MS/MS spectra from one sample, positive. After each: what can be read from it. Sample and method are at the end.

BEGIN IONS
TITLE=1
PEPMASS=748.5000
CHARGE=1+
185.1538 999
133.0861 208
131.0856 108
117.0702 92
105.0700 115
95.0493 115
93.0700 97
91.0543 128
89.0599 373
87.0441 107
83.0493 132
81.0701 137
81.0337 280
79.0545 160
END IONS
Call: Formula candidates: C42H70NO10+ (97% of fragment height). If right, neutral C42H69NO10, [M+H]+. Under C42H70NO10+: fragments: 185.1538 C11H21O2+, 131.0856 C10H11+, 117.0702 C9H9+, 105.0700 C8H9+, 95.0493 C6H7O+, 93.0700 C7H9+, 91.0543 C7H7+, 87.0441 C4H7O2+, 83.0493 C5H7O+, 81.0701 C6H9+, 81.0337 C5H5O+, 79.0545 C6H7+. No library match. RT 5.7 min.

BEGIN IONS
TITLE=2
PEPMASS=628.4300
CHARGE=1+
253.2161 70 C16H29O2+
241.1800 999 C14H25O3+
197.1537 260 C12H21O2+
177.1125 93
161.1330 104 C12H17+
133.0861 319
95.0856 156 C7H11+
93.0699 72 C7H9+
89.0598 472 C4H9O2+
87.0442 111 C4H7O2+
83.0492 72 C5H7O+
81.0701 121 C6H9+
81.0338 100 C5H5O+
79.0545 108 C6H7+
END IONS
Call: Likely formula C30H58O12 ([M+NH4]+, ion C30H62NO12+). Confidence 0.78. RT 5.7 min.

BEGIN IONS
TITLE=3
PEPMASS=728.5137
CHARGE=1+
323.2581 999 C20H35O3+
133.0861 268
131.0859 173 C10H11+
105.0700 174 C8H9+
95.0857 214 C7H11+
95.0492 184 C6H7O+
93.0700 182 C7H9+
91.0543 202 C7H7+
89.0598 479 C4H9O2+
83.0494 182 C5H7O+
81.0701 222 C6H9+
81.0337 302 C5H5O+
79.0544 272 C6H7+
67.0547 139 C5H7+
END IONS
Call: Tentative composition C36H74NO13+. Confidence 0.51. RT 5.7 min.

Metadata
Acquired on: Q Exactive
Run type: blank
Method: C18 RP-UHPLC Q Exactive positive
Title: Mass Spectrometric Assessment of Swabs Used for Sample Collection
Tags: Swab, metabolomics, GNPS, feces
